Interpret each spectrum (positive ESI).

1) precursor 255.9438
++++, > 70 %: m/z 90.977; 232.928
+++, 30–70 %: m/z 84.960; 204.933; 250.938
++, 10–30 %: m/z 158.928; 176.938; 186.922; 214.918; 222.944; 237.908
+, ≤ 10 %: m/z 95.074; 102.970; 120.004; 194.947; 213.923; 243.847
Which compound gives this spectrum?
Reads as inorganic or metal-containing ion. It comes off at 0.6 min.

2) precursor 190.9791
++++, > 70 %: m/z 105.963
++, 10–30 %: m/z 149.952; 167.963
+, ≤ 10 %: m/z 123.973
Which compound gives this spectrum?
Reads as inorganic or metal-containing ion. It comes off at 0.6 min.

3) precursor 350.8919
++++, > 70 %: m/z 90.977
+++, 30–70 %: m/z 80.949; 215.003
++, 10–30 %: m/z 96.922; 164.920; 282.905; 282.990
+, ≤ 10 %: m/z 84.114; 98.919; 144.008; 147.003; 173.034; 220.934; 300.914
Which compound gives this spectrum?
Reads as inorganic or metal-containing ion. It comes off at 0.6 min.

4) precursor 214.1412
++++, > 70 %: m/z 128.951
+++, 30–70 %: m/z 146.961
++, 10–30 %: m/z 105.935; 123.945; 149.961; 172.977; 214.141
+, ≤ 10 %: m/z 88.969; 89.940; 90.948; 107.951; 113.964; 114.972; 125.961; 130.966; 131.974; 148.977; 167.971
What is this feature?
Composition C9H21NNaO3+; not identified further. This ion alone may not settle the call. Much of the strong signal is not assigned to this ion. It comes off at 0.7 min.

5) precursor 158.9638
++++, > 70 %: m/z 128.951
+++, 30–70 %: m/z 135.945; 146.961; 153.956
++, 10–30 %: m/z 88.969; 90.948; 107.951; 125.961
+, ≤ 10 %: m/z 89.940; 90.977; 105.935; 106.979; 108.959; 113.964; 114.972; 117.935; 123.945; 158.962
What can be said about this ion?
Reads as inorganic or metal-containing ion. It comes off at 0.8 min.

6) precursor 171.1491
++++, > 70 %: m/z 171.149 [precursor]
++, 10–30 %: m/z 88.953; 96.081 [C6H10N+ (loss of C3H9NO)]; 154.123 [C9H16NO+ (loss of NH3)]
+, ≤ 10 %: m/z 79.055 [C6H7+ (loss of C3H12N2O)]; 82.066 [C5H8N+ (loss of C4H11NO)]; 89.071 [C3H9N2O+ (loss of C6H10)]; 94.066 [C6H8N+ (loss of C3H11NO)]; 95.086 [C7H11+ (loss of C2H8N2O)]; 103.940; 106.964; 113.108 [C6H13N2+ (loss of C3H6O)]; 114.092 [C6H12NO+ (loss of C3H7N)]; 121.950; 126.956; 136.112 [C9H14N+ (loss of H2O + NH3)]; 144.966; 153.139 [C9H17N2+ (loss of H2O)]
Annotation?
Ion C9H19N2O+, likely [M+H]+ of C9H18N2O; structure open. It comes off at 0.9 min.

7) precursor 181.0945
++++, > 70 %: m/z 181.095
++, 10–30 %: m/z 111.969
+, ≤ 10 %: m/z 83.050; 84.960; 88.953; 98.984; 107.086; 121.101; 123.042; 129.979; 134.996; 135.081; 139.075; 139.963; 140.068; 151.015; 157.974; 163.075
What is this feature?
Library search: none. Formula: undetermined. It comes off at 1.0 min.

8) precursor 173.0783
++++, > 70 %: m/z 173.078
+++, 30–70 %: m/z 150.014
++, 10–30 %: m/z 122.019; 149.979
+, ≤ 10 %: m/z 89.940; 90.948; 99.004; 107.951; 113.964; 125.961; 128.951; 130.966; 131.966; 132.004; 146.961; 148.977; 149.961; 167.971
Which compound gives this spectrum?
Best ion formula, uncertain: C6H14NaO4+. This scan alone may not settle the call. It comes off at 1.0 min.

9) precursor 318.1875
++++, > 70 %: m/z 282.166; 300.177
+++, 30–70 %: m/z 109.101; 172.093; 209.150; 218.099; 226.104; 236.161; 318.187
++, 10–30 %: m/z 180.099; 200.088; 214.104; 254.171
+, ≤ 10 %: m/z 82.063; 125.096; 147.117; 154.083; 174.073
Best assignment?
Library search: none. Formula: undetermined. Neutral losses: H2O to 300.177, 2 H2O to 282.166, CH2O2 + H2O to 254.171. It comes off at 1.7 min.

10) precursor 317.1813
++++, > 70 %: m/z 281.160; 299.171
+++, 30–70 %: m/z 109.101 [C8H13+]; 171.087 [C6H11N4O2+ (loss of C7H14O3)]; 217.093 [C7H13N4O4+ (loss of C6H12O)]; 225.098; 235.155 [C11H23O5+ (loss of C2H2N4)]; 317.181 [precursor]
++, 10–30 %: m/z 147.117 [C11H15+ (loss of C2H10N4O5)]; 179.092 [C7H15O5+ (loss of C6H10N4)]; 199.082 [C7H11N4O3+ (loss of C6H14O2)]; 208.144 [C11H18N3O+ (loss of C2H7NO4)]; 253.165
+, ≤ 10 %: m/z 120.092; 125.096 [C8H13O+ (loss of C5H12N4O4)]; 127.112 [C8H15O+ (loss of C5H10N4O4)]; 153.076; 173.066
Identity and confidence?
Best ion formula, uncertain: C13H25N4O5+. This spectrum alone may not be enough to confirm it. It comes off at 1.7 min.

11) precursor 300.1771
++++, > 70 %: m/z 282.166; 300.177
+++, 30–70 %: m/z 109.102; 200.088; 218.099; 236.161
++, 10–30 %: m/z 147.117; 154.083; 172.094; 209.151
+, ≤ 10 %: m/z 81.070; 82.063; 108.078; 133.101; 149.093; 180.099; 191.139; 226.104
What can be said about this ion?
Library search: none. Formula: undetermined. Neutral losses: H2O to 282.166, CH2O2 + H2O to 236.161. It comes off at 1.8 min.

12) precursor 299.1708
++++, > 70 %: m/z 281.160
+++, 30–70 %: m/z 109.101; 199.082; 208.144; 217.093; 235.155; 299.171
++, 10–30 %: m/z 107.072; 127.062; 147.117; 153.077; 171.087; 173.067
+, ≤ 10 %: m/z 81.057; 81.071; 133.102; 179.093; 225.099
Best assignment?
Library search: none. Formula: undetermined. Neutral losses: H2O to 281.160, CH2O2 + H2O to 235.155. It comes off at 1.8 min.

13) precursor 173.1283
++++, > 70 %: m/z 139.075; 156.102 [C8H14NO2+ (loss of NH3)]
+++, 30–70 %: m/z 111.081 [C7H11O+ (loss of CH6N2O)]; 128.107 [C7H14NO+ (loss of CH3NO)]; 150.014
++, 10–30 %: m/z 83.086 [C6H11+ (loss of C2H6N2O2)]; 122.019; 138.091 [C8H12NO+ (loss of H2O + NH3)]; 149.979
+, ≤ 10 %: m/z 86.097 [C5H12N+ (loss of C3H5NO2)]; 90.948; 99.004; 110.097 [C7H12N+ (loss of CH5NO2)]; 132.004; 148.977; 149.961; 157.086; 173.128 [precursor]
Identity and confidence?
Best ion formula, uncertain: C8H17N2O2+. This spectrum alone may not be enough to confirm it. It comes off at 1.8 min.

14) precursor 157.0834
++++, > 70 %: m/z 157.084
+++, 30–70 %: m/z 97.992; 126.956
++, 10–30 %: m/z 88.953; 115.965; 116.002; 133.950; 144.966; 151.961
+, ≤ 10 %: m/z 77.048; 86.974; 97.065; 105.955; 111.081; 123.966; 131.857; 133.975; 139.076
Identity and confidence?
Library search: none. Formula: undetermined. It comes off at 2.3 min.

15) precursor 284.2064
++++, > 70 %: m/z 239.149 [C10H23O6+ (loss of C2H7N)]
+++, 30–70 %: m/z 89.060 [C4H9O2+ (loss of C8H21NO4)]; 133.086 [C6H13O3+ (loss of C6H17NO3)]
+, ≤ 10 %: m/z 107.071 [C4H11O3+ (loss of C8H19NO3)]; 115.015; 128.869; 144.059; 151.096 [C6H15O4+ (loss of C6H15NO2)]; 177.112; 195.123; 225.132; 243.067; 265.905
Annotation?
[M+NH4]+ of C12H26O6; best candidate, uncertain: 3,6,9,12,15-Pentaoxaheptadecan-1-ol, CCOCCOCCOCCOCCOCCO. It comes off at 2.4 min.
Possible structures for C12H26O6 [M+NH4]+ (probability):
  3,6,9,12,15-Pentaoxaheptadecan-1-ol, CCOCCOCCOCCOCCOCCO (0.54)
  not listed (0.46)

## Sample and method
Instrument: Q Exactive
Preparation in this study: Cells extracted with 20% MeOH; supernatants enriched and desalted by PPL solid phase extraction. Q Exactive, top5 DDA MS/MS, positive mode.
Method: Q Exactive, positive mode, top5 DDA
Run type: standard
Data set: Pseudonitzschia Cell Extracts 191228
